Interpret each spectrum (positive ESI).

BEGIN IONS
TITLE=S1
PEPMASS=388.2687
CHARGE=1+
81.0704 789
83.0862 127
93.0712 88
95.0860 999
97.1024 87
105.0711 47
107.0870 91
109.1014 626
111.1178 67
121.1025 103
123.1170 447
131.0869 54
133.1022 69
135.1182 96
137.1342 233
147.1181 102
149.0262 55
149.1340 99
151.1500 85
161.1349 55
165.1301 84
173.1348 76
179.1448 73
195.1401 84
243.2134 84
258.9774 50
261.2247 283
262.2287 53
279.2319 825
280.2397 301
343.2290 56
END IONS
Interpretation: Ranked ion formulas (unconfirmed): C20H38NO6+ 0.61. Under C20H38NO6+: fragments: 279.2319 C18H31O2+, 179.1448 C12H19O+, 149.1340 C11H17+, 147.1181 C11H15+, 135.1182 C10H15+, 133.1022 C10H13+, 131.0869 C10H11+, 123.1170 C9H15+, 121.1025 C9H13+, 111.1178 C8H15+, 109.1014 C8H13+, 107.0870 C8H11+, 105.0711 C8H9+, 97.1024 C7H13+, 95.0860 C7H11+, 93.0712 C7H9+, 83.0862 C6H11+, 81.0704 C6H9+. Retention 5.3 min.

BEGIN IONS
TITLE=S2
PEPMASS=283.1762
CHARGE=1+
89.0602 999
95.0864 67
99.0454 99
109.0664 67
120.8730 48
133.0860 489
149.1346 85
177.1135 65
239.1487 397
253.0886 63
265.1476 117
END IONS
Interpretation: [M+H]+ of C12H26O7, probably Hexaethylene glycol, OCCOCCOCCOCCOCCOCCO. Retention 0.7 min.
Annotated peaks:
177.1135 = C8H17O4+
133.0860 = C6H13O3+
99.0454 = C5H7O2+
95.0864 = C7H11+
89.0602 = C4H9O2+
Chance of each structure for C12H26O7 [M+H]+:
Hexaethylene glycol, OCCOCCOCCOCCOCCOCCO (81%)
other (19%)

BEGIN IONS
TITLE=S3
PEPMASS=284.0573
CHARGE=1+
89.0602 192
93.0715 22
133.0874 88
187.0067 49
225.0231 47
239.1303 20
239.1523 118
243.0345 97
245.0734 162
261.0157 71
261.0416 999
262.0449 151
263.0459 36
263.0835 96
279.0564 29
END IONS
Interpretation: Low-mass fragments fit 133.0874 C6H13O3+, 89.0602 C4H9O2+. Retention 2.8 min.

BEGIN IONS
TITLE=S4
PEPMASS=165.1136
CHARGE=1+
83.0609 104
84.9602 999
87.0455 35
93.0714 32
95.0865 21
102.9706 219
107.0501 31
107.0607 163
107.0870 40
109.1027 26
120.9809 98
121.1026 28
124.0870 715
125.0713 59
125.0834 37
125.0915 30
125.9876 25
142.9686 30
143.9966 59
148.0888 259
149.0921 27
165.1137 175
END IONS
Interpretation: Tentative composition C8H13N4+. Retention 5.1 min.

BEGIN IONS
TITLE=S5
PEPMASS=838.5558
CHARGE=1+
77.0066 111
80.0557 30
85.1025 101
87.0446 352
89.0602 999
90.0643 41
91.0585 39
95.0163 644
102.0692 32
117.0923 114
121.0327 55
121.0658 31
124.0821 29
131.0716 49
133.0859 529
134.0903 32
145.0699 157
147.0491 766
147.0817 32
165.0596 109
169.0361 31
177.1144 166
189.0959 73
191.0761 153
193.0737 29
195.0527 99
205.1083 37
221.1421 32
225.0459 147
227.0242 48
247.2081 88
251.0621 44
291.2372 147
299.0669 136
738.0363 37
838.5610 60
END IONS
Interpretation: Low-mass fragments fit 117.0923 C6H13O2+, 89.0602 C4H9O2+, 87.0446 C4H7O2+. Retention 5.5 min.

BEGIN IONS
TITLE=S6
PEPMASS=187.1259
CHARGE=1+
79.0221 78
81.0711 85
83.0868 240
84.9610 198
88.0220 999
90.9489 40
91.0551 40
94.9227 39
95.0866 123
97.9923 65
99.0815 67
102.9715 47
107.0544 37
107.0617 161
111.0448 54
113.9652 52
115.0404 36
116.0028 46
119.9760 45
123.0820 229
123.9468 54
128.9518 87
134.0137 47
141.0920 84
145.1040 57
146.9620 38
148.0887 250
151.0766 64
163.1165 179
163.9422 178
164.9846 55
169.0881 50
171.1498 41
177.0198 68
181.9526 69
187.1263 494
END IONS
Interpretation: Tentative composition C9H19N2S+. The call may need more than this one scan. Retention 3.5 min.
Annotated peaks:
187.1263 = C9H19N2S+ (precursor)
95.0866 = C7H11+ (loss of C2H8N2S)
88.0220 = C3H6NS+ (loss of C6H13N)
83.0868 = C6H11+
81.0711 = C6H9+
Chance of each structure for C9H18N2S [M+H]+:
3-cyclohexyl-1,1-dimethylthiourea, CN(C)C(=S)NC1CCCCC1 (41%)
other (59%)

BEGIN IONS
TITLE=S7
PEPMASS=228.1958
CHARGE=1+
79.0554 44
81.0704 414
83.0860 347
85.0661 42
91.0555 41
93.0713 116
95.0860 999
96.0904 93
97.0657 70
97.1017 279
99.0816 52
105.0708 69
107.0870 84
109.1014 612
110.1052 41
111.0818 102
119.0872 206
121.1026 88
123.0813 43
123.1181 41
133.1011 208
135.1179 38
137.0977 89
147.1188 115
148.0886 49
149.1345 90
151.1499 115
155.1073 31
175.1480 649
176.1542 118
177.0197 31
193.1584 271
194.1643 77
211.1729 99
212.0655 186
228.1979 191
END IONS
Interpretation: The ion is C13H26NO2+. A better scan would help confirm this. Retention 4.2 min.
Annotated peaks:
228.1979 = C13H26NO2+ (precursor)
133.1011 = C10H13+ (loss of C3H13NO2)
123.1181 = C9H15+
123.0813 = C8H11O+
121.1026 = C9H13+
111.0818 = C7H11O+
109.1014 = C8H13+
107.0870 = C8H11+
105.0708 = C8H9+
99.0816 = C6H11O+
97.1017 = C7H13+
97.0657 = C6H9O+
95.0860 = C7H11+
93.0713 = C7H9+
91.0555 = C7H7+
85.0661 = C5H9O+
83.0860 = C6H11+
81.0704 = C6H9+
79.0554 = C6H7+

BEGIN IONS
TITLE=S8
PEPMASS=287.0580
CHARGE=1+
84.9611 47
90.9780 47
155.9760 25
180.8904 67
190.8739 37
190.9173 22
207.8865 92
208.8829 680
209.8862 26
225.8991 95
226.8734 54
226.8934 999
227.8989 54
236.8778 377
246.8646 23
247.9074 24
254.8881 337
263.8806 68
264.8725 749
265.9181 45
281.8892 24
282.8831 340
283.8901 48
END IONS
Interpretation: Likely inorganic or metal-containing ion. Retention 0.5 min.

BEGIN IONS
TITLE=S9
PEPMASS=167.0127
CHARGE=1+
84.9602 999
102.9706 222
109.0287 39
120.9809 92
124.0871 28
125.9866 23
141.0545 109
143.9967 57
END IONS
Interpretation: Reads as calcium adduct ion (CaC5H7N2O2+). Retention 4.2 min.

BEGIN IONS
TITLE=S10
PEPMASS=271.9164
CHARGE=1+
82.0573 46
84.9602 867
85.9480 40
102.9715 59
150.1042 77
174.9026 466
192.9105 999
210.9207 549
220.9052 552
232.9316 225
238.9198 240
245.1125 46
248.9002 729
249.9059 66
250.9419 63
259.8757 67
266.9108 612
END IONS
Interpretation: Likely inorganic or metal-containing ion. Retention 0.6 min.

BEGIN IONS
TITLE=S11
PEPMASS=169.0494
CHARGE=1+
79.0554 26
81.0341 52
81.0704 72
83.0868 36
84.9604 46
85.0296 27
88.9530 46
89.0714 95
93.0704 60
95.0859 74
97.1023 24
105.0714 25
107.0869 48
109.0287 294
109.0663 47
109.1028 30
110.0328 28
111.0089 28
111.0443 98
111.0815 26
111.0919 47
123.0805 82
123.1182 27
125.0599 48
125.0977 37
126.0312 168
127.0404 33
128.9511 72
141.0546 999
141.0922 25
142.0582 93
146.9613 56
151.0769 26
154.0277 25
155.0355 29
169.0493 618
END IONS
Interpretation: Ion C8H9O4+, likely [M+H]+ of C8H8O4; structure open. Retention 3.3 min.
Annotated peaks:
169.0493 = C8H9O4+ (precursor)
141.0546 = C7H9O3+ (loss of CO)
126.0312 = C6H6O3+•
125.0599 = C7H9O2+ (loss of CO2)
111.0443 = C6H7O2+ (loss of C2H2O2)
109.0287 = C6H5O2+ (loss of C2H4O2)
81.0704 = C6H9+ (loss of C2O4)
81.0341 = C5H5O+ (loss of C3H4O3)
Chance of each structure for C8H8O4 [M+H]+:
(4-methoxy-6-oxocyclohexa-1,3-dien-1-yl) formate, COC1=CC=C(OC=O)C(=O)C1 (4%)
2,6-Dimethoxyquinone, COC1=CC(=O)C=C(OC)C1=O (4%)
(4-hydroxy-3-methoxyphenyl) formate, COc1cc(OC=O)ccc1O (4%)
other (88%)

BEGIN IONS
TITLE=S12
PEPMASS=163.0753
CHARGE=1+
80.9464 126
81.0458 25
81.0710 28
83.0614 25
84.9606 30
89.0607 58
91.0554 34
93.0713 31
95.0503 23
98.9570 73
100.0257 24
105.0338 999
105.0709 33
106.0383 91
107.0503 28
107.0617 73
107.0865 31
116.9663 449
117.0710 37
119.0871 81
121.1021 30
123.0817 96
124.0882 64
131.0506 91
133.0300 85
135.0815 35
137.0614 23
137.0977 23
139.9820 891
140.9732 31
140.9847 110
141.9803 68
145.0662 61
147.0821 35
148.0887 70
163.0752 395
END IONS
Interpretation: The ion is C10H11O2+. May be an in-source fragment. Some main peaks are unassigned, so the spectrum may be mixed. Retention 3.2 min.

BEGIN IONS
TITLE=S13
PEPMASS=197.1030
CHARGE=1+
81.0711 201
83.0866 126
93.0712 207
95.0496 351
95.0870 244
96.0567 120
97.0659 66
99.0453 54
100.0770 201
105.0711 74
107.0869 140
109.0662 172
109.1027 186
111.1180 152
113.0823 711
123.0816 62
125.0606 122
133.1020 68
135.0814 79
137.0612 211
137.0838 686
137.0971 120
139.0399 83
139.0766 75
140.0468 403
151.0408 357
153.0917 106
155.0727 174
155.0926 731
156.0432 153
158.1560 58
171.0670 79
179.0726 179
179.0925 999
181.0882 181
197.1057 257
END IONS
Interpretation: Tentative composition C8H13N4O2+. Another ion of the same compound would help confirm this. Retention 3.3 min.

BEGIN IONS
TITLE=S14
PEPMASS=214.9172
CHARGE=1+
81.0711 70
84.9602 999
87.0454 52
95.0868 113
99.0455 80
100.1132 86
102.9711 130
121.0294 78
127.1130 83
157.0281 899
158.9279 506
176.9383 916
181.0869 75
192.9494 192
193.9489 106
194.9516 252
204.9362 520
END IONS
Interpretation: Likely inorganic or metal-containing ion. Retention 0.6 min.

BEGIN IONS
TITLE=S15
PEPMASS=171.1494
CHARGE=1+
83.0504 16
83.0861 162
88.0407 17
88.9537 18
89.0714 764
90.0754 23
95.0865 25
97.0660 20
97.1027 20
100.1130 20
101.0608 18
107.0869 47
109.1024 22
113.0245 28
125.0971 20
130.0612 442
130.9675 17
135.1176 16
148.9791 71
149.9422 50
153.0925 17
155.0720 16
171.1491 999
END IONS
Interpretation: Ion C9H19N2O+, likely [M+H]+ of C9H18N2O; structure open. Retention 5.2 min.
Annotated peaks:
171.1491 = C9H19N2O+ (precursor)
107.0869 = C8H11+ (loss of CH8N2O)
89.0714 = C3H9N2O+ (loss of C6H10)
83.0861 = C6H11+ (loss of C3H8N2O)
Chance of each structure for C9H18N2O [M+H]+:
1-Cyclohexyl-3-ethylurea, CCNC(=O)NC1CCCCC1 (12%)
other (88%)

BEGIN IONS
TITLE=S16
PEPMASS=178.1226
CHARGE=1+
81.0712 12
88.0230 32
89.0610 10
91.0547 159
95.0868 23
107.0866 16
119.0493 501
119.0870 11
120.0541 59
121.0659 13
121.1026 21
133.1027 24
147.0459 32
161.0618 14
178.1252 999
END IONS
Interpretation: Precursor loses C3H9N to 119.0493. Ranked ion formulas (unconfirmed): C11H16NO+ 0.75. The first would be C11H15NO as [M+H]+. Under C11H16NO+: fragments: 133.1027 C10H13+, 121.1026 C9H13+, 119.0493 C8H7O+, 95.0868 C7H11+, 91.0547 C7H7+. Retention 5.3 min.

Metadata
Source given for the study: environmental samples
Instrument: Q-Exactive
Preparation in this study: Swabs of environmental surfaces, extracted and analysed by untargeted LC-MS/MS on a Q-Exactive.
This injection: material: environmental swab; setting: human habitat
Study: MS Human Habitat Group 2
MassIVE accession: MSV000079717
